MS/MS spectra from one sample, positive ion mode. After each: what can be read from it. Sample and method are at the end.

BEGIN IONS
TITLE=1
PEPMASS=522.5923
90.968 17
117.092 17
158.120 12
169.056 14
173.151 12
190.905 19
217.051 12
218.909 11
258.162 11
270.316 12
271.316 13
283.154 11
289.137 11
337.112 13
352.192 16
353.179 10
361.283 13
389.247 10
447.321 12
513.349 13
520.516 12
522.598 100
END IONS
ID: Tentative composition C36H76N+. This scan alone may not settle the call. Much of the strong signal is not assigned to this ion. Eluted at 9.5 min.

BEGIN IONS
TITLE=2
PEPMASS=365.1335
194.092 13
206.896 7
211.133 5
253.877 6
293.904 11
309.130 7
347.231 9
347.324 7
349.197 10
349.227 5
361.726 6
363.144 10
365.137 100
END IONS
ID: Tentative composition C20H22NaO5+. Another ion of the same compound would help confirm this. Eluted at 9.6 min.

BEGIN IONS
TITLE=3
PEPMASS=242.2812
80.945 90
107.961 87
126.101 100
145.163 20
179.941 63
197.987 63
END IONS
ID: Tentative composition C16H36N+. This scan alone may not settle the call. Eluted at 9.9 min.

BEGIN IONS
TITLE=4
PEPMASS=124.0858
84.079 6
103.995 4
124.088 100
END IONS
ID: Likely formula C6H9N3 ([M+H]+, ion C6H10N3+). This scan alone may not settle the call. Eluted at 9.9 min.
Peak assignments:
84.079: C5H10N+ (loss of CN2)
124.088: C6H10N3+ precursor
Candidates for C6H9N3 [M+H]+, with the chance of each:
3,3'-Iminobispropanenitrile, N#CCCNCCC#N, p=30%
N-methyl-2-methylidene-1H-pyrimidin-4-imine, C=C1NC=CC(=NC)N1, p=4%
2,5-dimethylpyrimidin-4-amine, Cc1ncc(C)c(N)n1, p=4%
other, p=62%

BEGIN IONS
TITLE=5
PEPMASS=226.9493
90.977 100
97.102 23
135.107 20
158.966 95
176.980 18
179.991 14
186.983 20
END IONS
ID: Reads as salt cluster ion (C3HO4F3Na3+). This scan alone may not settle the call. Eluted at 9.9 min.

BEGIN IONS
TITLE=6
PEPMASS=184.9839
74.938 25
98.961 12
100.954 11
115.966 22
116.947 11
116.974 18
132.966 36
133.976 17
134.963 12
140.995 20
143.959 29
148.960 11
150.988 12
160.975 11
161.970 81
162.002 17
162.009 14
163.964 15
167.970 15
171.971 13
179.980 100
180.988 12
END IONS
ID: Likely inorganic or metal-containing ion. This scan alone may not settle the call. Eluted at 10.0 min.

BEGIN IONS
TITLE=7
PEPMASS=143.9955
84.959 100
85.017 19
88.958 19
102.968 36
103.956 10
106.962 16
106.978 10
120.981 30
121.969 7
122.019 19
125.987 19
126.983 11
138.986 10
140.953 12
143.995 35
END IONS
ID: Likely inorganic or metal-containing ion. Eluted at 10.0 min.

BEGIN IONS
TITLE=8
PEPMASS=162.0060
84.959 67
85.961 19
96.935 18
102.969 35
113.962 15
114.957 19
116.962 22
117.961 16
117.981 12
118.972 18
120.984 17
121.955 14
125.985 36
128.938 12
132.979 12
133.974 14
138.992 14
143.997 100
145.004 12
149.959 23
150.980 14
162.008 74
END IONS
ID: Likely inorganic or metal-containing ion. This scan alone may not settle the call. Eluted at 10.0 min.

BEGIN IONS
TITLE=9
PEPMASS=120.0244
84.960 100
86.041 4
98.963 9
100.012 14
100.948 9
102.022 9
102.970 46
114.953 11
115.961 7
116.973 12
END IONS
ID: Likely inorganic or metal-containing ion. Eluted at 10.0 min.

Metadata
Species: Homo sapiens
Instrument: maXis
Preparation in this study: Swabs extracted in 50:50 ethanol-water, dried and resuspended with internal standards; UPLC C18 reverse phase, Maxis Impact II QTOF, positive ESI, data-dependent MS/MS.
Material: skin swab, upper back
Method: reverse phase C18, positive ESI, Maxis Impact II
Clinical group: healthy
Time: Week 4
Title: Lululemon clothes study
